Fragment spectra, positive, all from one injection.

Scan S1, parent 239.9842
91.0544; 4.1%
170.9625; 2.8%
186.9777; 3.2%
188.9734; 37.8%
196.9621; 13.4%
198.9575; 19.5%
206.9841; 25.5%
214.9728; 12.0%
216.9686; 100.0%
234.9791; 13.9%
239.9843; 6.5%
Likely inorganic or metal-containing ion. Estimated probability 0.80. Retention 9.1 min.

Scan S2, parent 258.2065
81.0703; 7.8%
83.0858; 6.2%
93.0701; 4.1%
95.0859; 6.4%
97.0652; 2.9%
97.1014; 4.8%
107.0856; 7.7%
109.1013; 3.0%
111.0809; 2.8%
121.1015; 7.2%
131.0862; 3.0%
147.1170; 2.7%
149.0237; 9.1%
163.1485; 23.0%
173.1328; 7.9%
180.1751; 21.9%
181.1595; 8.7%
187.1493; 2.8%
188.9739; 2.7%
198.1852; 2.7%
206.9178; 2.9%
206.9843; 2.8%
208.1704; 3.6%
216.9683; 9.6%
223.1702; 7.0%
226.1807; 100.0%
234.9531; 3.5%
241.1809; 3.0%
Small ions: 95.0859 C7H11+, 83.0858 C6H11+, 81.0703 C6H9+. No formula scored well. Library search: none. Retention 9.1 min.

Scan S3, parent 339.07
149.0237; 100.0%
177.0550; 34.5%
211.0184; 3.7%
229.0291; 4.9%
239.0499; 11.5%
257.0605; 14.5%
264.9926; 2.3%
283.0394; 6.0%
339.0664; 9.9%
No formula scored well. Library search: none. Retention 9.1 min.

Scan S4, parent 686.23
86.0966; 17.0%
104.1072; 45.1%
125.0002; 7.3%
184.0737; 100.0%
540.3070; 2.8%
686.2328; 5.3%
Small ions: 104.1072 C5H14NO+, 86.0966 C5H12N+. No formula scored well. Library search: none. Retention 9.1 min.

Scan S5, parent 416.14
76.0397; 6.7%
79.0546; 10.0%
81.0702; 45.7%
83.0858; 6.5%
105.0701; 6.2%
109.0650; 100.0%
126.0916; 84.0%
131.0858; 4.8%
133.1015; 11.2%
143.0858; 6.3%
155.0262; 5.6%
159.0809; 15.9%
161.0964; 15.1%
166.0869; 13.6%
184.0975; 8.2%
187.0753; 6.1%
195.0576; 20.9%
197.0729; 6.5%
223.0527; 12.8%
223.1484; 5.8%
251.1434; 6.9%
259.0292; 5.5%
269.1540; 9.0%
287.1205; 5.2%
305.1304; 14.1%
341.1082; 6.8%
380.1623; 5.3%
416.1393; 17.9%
Small ions: 166.0869 C9H12NO2+, 143.0858 C11H11+, 133.1015 C10H13+, 126.0916 C7H12NO+, 109.0650 C7H9O+, 105.0701 C8H9+, 83.0858 C6H11+, 81.0702 C6H9+, 79.0546 C6H7+, 76.0397 C2H6NO2+. No formula scored well. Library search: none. Retention 9.2 min.

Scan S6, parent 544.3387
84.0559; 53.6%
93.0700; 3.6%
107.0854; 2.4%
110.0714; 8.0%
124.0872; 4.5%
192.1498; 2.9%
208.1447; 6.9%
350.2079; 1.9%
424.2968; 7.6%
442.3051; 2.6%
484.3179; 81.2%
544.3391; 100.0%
Small ions: 124.0872 C6H10N3+, 110.0714 C5H8N3+, 84.0559 C3H6N3+. No formula scored well. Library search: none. Retention 9.2 min.

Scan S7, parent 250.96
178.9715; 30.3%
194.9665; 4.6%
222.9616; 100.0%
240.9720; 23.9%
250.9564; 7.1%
Likely inorganic or metal-containing ion. Estimated probability 0.80. Retention 9.2 min.

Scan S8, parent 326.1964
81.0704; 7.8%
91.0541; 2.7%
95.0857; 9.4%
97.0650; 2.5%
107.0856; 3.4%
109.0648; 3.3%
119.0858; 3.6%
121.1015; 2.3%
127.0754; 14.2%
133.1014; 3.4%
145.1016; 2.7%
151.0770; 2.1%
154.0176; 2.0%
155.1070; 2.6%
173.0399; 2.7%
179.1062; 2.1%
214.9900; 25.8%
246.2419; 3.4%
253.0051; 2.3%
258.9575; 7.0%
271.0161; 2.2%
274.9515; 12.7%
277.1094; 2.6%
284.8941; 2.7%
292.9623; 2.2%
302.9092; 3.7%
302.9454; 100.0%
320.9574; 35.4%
Small ions: 127.0754 C7H11O2+, 95.0857 C7H11+, 81.0704 C6H9+. No formula scored well. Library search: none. Retention 9.2 min.

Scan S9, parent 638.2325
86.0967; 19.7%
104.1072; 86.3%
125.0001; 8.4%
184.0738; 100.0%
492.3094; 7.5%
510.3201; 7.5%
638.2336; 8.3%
Small ions: 104.1072 C5H14NO+, 86.0967 C5H12N+. No formula scored well. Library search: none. Retention 9.2 min.

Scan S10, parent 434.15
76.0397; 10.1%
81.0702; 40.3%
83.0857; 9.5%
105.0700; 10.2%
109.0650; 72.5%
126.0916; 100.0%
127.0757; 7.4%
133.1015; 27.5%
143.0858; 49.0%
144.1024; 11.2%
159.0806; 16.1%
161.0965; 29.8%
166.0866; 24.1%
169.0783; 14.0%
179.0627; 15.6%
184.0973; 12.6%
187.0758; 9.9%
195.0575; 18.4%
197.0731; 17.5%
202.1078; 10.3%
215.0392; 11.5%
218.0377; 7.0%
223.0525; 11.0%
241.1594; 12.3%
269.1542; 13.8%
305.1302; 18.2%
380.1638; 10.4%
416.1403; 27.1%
Small ions: 144.1024 C7H14NO2+, 143.0858 C11H11+, 133.1015 C10H13+, 127.0757 C7H11O2+, 126.0916 C7H12NO+, 109.0650 C7H9O+, 105.0700 C8H9+, 83.0857 C6H11+, 81.0702 C6H9+, 76.0397 C2H6NO2+. No formula scored well. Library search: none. Retention 9.2 min.

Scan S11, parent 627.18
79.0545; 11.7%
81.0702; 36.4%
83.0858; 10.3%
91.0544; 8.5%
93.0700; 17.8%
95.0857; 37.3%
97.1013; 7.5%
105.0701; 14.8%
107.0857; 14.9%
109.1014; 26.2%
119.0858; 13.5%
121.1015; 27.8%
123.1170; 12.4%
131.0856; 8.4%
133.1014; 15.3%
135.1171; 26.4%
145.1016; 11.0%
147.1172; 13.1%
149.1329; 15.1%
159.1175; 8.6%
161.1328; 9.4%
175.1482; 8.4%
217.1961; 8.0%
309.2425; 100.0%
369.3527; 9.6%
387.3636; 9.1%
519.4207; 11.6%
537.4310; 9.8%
Small ions: 161.1328 C12H17+, 159.1175 C12H15+, 149.1329 C11H17+, 147.1172 C11H15+, 145.1016 C11H13+, 135.1171 C10H15+, 133.1014 C10H13+, 131.0856 C10H11+, 123.1170 C9H15+, 121.1015 C9H13+, 119.0858 C9H11+, 109.1014 C8H13+, 107.0857 C8H11+, 105.0701 C8H9+, 97.1013 C7H13+, 95.0857 C7H11+, 93.0700 C7H9+, 91.0544 C7H7+, 83.0858 C6H11+, 81.0702 C6H9+, 79.0545 C6H7+. No formula scored well. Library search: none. Retention 9.3 min.

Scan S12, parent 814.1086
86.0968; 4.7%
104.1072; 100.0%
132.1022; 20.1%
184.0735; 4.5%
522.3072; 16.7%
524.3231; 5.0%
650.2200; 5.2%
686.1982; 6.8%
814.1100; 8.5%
Small ions: 132.1022 C6H14NO2+, 104.1072 C5H14NO+. No formula scored well. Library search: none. Retention 9.3 min.

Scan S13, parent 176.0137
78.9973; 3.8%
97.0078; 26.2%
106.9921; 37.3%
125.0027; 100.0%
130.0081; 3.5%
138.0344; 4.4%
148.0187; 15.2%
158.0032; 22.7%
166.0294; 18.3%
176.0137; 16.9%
No formula scored well. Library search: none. Retention 9.3 min.

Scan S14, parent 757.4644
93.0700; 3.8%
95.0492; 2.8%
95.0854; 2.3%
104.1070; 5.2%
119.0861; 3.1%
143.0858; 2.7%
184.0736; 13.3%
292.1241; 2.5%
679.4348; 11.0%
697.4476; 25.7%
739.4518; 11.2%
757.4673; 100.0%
Small ions: 143.0858 C11H11+, 119.0861 C9H11+, 104.1070 C5H14NO+, 95.0854 C7H11+, 95.0492 C6H7O+, 93.0700 C7H9+. No formula scored well. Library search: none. Retention 9.4 min.

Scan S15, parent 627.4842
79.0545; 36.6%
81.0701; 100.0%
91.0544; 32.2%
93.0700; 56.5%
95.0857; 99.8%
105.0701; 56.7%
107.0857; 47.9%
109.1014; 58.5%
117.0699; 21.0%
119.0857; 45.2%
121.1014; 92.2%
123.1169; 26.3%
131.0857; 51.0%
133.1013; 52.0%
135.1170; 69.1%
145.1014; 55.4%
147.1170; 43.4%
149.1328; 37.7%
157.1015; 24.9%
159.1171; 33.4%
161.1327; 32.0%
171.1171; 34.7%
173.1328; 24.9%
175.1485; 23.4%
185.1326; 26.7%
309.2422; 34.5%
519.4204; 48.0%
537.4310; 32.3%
Small ions: 173.1328 C13H17+, 171.1171 C13H15+, 161.1327 C12H17+, 159.1171 C12H15+, 157.1015 C12H13+, 149.1328 C11H17+, 147.1170 C11H15+, 145.1014 C11H13+, 135.1170 C10H15+, 133.1013 C10H13+, 131.0857 C10H11+, 123.1169 C9H15+, 121.1014 C9H13+, 119.0857 C9H11+, 117.0699 C9H9+, 109.1014 C8H13+, 107.0857 C8H11+, 105.0701 C8H9+, 95.0857 C7H11+, 93.0700 C7H9+, 91.0544 C7H7+, 81.0701 C6H9+, 79.0545 C6H7+. No formula scored well. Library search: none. Retention 9.4 min.

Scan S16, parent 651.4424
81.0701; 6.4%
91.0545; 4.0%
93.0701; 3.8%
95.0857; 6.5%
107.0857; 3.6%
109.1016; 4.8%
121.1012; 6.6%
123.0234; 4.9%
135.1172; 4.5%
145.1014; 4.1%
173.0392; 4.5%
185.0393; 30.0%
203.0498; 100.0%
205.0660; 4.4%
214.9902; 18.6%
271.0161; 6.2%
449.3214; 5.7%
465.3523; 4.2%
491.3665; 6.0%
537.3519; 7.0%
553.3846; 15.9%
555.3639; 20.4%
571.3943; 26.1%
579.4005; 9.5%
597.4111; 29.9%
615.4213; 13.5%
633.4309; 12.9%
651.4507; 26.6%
Small ions: 121.1012 C9H13+, 95.0857 C7H11+, 81.0701 C6H9+. No formula scored well. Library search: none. Retention 9.4 min.

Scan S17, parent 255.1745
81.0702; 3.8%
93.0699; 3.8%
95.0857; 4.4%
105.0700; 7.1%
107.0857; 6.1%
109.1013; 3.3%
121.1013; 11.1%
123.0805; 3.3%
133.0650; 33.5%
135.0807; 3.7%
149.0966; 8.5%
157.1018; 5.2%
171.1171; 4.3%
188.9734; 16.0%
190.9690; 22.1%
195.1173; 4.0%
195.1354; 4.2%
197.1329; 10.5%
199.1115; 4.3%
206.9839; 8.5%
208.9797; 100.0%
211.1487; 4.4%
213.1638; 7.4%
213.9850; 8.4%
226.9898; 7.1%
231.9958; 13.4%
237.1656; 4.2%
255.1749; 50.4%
Small ions: 157.1018 C12H13+, 149.0966 C10H13O+, 121.1013 C9H13+, 107.0857 C8H11+, 105.0700 C8H9+. No formula scored well. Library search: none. Retention 9.5 min.

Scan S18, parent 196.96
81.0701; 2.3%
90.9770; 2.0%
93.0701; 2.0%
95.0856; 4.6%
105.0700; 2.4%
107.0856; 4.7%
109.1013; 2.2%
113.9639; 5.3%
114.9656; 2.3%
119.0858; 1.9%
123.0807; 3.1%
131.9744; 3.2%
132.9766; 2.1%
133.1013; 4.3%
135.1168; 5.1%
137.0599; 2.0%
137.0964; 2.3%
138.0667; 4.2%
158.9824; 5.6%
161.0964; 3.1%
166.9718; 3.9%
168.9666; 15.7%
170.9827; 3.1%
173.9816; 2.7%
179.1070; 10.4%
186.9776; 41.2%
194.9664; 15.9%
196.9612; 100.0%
No formula scored well. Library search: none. Retention 9.5 min.

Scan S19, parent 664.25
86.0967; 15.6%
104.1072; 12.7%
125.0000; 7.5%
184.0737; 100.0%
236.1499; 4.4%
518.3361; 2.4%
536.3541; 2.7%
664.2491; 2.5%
Small ions: 104.1072 C5H14NO+, 86.0967 C5H12N+. No formula scored well. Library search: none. Retention 9.5 min.

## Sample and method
Study organism: Pseudonitzschia
MS platform: Q-Exactive
Setting: coastal seawater site
Extract: unfiltered
Material: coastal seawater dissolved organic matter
Data set: Pseudonitzschia Metabolomes
MassIVE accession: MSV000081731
